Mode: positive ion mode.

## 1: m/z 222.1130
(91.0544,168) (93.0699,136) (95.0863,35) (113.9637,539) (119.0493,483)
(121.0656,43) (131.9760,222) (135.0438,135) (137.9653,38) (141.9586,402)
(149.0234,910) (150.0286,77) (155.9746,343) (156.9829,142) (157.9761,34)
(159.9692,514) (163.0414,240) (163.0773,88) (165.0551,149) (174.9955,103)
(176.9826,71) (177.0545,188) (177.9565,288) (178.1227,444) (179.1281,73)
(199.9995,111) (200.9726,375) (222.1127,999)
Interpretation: Composition C12H16NO3+; not identified further. This scan alone may not settle the call. tR 4.4 min.

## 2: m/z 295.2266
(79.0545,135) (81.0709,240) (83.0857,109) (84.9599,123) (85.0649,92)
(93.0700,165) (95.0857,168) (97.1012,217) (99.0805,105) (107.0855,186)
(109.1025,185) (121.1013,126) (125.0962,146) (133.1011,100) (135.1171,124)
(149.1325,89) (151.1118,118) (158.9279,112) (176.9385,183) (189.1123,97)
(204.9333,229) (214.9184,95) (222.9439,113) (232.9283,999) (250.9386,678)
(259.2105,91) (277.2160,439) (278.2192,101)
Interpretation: Tentative composition C18H31O3+. Much of the strong signal is not assigned to this ion. tR 4.3 min.

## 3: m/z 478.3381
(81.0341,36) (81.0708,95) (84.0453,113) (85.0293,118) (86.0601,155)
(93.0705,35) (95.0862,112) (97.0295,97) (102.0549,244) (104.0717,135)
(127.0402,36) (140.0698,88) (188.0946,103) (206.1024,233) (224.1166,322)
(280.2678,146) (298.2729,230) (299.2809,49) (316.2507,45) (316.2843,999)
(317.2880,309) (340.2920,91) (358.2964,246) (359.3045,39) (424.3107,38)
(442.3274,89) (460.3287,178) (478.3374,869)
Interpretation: Ion C24H48NO8+, likely [M+H]+ of C24H47NO8; structure open. This scan alone may not settle the call. tR 4.4 min.
Annotated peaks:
81.0708 C6H9+
84.0453 C4H6NO+
85.0293 C4H5O2+
86.0601 C4H8NO+
95.0862 C7H11+
102.0549 C4H8NO2+
104.0717 C4H10NO2+
140.0698 C7H10NO2+
206.1024 C8H16NO5+
298.2729 C18H36NO2+ loss of C6H12O6
316.2843 C18H38NO3+ loss of C6H10O5
358.2964 C20H40NO4+ loss of C4H8O4
460.3287 C24H46NO7+ loss of H2O
478.3374 precursor

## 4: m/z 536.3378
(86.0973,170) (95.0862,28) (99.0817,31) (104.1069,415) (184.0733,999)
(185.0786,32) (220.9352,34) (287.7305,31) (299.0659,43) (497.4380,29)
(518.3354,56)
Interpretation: A weak lead: LPC 18:2;O, C26H50NO8P, [M+H]+. tR 4.3 min.
Annotated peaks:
86.0973 C5H12N+
104.1069 C5H14NO+
184.0733 C5H15NO4P+

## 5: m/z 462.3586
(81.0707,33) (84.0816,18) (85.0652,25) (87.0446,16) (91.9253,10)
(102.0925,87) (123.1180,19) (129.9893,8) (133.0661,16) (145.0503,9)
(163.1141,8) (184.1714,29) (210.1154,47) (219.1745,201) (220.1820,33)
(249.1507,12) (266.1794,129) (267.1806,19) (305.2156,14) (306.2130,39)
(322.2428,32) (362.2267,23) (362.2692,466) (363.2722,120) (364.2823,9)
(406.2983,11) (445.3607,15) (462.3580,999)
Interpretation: Tentative composition C28H48NO4+. This scan alone may not settle the call. tR 4.5 min.
Annotated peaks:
81.0707 C6H9+
85.0652 C5H9O+
219.1745 C15H23O+
362.2692 C22H36NO3+ loss of C6H12O
462.3580 precursor

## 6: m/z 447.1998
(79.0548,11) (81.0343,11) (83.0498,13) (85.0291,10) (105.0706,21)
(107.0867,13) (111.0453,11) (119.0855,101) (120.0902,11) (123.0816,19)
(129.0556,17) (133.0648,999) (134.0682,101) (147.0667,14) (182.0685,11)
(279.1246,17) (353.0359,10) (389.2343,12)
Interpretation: Ion C24H31O8+, likely [M+H]+ of C24H30O8; structure open. Class: Benzene and substituted derivatives. tR 4.4 min.
Annotated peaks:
119.0855 C9H11+
133.0648 C9H9O+

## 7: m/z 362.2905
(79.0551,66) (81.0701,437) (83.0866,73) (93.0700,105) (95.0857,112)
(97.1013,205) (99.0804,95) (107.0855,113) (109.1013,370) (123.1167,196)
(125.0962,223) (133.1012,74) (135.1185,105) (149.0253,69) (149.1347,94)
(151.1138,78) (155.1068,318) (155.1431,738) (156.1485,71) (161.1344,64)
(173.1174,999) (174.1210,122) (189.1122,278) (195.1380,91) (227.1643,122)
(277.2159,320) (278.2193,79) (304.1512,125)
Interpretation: A weak lead: FA 19:1;O3, C19H36O5, [M+NH4]+. tR 4.4 min.
Annotated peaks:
79.0551 C6H7+
81.0701 C6H9+
83.0866 C6H11+
93.0700 C7H9+
95.0857 C7H11+
97.1013 C7H13+
99.0804 C6H11O+
107.0855 C8H11+
109.1013 C8H13+
123.1167 C9H15+
125.0962 C8H13O+
133.1012 C10H13+
155.1068 C9H15O2+
155.1431 C10H19O+
173.1174 C9H17O3+ loss of C10H23NO2
189.1122 C9H17O4+ loss of C10H23NO
195.1380 C12H19O2+ loss of C7H21NO3
277.2159 C18H29O2+ loss of CH11NO3

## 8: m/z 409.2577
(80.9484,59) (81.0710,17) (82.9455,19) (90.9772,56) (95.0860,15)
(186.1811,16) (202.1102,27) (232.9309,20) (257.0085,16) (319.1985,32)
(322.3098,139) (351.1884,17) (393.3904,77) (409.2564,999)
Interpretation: Tentative composition C23H37O6+. This scan alone may not settle the call. tR 4.3 min.

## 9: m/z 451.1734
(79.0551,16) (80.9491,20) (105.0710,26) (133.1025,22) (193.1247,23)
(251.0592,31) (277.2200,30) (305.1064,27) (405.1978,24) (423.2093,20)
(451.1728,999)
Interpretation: Tentative composition C24H28NaO7+. This scan alone may not settle the call. tR 4.3 min.

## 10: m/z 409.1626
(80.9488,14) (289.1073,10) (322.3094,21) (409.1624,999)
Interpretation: Tentative composition C22H26NaO6+. This scan alone may not settle the call. tR 4.4 min.

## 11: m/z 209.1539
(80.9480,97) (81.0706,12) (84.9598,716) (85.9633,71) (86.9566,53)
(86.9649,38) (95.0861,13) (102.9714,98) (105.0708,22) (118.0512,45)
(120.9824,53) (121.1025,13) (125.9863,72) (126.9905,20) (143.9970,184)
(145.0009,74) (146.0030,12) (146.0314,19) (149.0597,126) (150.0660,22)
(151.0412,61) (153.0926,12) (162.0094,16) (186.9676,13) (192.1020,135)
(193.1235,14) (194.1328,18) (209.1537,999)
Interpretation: Tentative composition C13H21O2+. Another ion of the same compound would help confirm this. Much of the strong signal is not assigned to this ion. tR 4.5 min.

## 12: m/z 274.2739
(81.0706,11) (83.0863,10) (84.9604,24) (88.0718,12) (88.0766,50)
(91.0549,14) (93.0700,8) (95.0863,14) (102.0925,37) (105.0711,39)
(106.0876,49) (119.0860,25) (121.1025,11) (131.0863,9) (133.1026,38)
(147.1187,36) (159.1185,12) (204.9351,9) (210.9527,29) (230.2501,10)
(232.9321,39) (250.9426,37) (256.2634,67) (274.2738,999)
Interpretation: Composition C16H36NO2+; not identified further. tR 4.4 min.

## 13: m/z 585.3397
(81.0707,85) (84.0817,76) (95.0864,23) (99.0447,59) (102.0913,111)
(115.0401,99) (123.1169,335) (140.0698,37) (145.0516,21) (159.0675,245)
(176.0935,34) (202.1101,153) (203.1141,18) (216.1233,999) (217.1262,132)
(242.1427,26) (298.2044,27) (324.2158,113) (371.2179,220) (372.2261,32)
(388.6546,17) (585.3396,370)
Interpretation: Tentative composition C29H49N2O10+. tR 4.3 min.
Annotated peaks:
81.0707 C6H9+
84.0817 C5H10N+
99.0447 C5H7O2+
102.0913 C5H12NO+
123.1169 C9H15+
159.0675 C10H9NO+•
202.1101 C12H14N2O+•
216.1233 C10H18NO4+
324.2158 C18H30NO4+
371.2179 C18H31N2O6+
585.3396 precursor

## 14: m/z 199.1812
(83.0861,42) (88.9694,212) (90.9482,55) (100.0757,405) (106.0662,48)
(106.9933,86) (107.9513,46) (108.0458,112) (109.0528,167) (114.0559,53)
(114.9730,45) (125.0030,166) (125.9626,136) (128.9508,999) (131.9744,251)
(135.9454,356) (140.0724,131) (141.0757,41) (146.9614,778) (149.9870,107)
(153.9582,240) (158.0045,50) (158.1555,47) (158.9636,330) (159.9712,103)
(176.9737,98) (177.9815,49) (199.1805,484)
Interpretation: Tentative composition C11H23N2O+. This spectrum alone may not be enough to confirm it. Much of the strong signal is not assigned to this ion. tR 4.3 min.

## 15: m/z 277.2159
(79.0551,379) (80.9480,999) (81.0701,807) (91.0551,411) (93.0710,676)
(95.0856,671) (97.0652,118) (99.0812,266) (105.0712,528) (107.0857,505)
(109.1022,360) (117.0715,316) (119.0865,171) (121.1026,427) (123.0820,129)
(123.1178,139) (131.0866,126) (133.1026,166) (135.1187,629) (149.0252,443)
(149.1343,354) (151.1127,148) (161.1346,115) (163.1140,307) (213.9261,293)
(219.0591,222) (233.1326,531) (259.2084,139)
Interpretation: Small ions: 151.1127 C10H15O+, 123.1178 C9H15+, 119.0865 C9H11+, 109.1022 C8H13+, 107.0857 C8H11+, 99.0812 C6H11O+, 97.0652 C6H9O+, 95.0856 C7H11+, 91.0551 C7H7+, 81.0701 C6H9+, 79.0551 C6H7+. Often a marker: 91.0551 (benzyl or tropylium); isomers are possible. No formula scored well. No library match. tR 4.4 min.

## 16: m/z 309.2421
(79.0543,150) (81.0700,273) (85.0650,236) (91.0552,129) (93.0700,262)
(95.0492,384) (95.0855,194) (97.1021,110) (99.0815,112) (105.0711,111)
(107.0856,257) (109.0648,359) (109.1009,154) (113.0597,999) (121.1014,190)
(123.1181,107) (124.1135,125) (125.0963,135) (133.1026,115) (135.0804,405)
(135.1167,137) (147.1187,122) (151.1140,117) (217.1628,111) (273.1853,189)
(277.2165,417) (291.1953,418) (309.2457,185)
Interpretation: Composition C19H33O3+; not identified further. This scan alone may not settle the call. tR 4.4 min.
Annotated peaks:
79.0543 C6H7+
81.0700 C6H9+
85.0650 C5H9O+
91.0552 C7H7+
93.0700 C7H9+
95.0492 C6H7O+
95.0855 C7H11+
97.1021 C7H13+
99.0815 C6H11O+
107.0856 C8H11+
109.0648 C7H9O+
109.1009 C8H13+
113.0597 C6H9O2+ loss of C13H24O
121.1014 C9H13+ loss of C10H20O3
125.0963 C8H13O+ loss of C11H20O2
135.0804 C9H11O+ loss of C10H22O2
135.1167 C10H15+ loss of C9H18O3
277.2165 C18H29O2+ loss of CH4O
309.2457 precursor

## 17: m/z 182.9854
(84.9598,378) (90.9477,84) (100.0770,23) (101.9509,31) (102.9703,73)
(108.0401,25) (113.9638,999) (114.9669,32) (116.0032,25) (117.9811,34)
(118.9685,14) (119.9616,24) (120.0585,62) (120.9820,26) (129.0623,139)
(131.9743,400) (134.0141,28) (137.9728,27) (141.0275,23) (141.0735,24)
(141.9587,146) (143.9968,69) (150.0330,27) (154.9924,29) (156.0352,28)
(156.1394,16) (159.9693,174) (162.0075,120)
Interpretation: Reads as inorganic or metal-containing ion. tR 4.4 min.

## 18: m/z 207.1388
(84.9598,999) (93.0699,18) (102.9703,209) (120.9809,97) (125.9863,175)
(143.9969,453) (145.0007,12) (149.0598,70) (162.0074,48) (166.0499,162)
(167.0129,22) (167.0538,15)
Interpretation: Composition C13H19O2+; not identified further. This scan alone may not settle the call. Much of the strong signal is not assigned to this ion. tR 4.3 min.

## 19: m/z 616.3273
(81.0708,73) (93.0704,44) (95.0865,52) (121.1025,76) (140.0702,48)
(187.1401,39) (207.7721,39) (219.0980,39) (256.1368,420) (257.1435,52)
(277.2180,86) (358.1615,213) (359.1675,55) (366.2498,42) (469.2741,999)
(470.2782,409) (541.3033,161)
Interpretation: Small ions: 95.0865 C7H11+, 81.0708 C6H9+. No formula scored well. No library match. tR 4.5 min.

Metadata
Organism: Zea mays with Bacillus subtilis
Instrument: Q-Exactive
Study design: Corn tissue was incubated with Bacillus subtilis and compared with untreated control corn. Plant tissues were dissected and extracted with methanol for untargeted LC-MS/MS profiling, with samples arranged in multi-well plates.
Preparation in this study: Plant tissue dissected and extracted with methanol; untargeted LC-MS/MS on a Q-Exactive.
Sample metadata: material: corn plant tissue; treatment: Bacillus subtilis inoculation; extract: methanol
Data set: Corn-Bacillus Interaction V
Keywords: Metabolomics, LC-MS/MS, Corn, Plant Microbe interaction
